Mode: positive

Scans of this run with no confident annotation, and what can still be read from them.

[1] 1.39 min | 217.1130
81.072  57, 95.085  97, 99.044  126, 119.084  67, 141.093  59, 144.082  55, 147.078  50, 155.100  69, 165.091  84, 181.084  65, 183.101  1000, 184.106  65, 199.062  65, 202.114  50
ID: No formula scored well. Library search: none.

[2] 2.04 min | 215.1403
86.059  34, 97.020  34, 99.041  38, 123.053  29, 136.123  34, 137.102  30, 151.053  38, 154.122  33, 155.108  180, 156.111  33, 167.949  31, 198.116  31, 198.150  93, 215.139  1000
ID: Low-mass fragments fit 154.122 C9H16NO+. No formula scored well. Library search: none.

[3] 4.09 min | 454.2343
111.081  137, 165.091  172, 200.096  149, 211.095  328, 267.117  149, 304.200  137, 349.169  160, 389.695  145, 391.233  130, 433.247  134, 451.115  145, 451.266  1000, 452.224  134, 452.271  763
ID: Low-mass fragments fit 111.081 C7H11O+. No formula scored well. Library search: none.
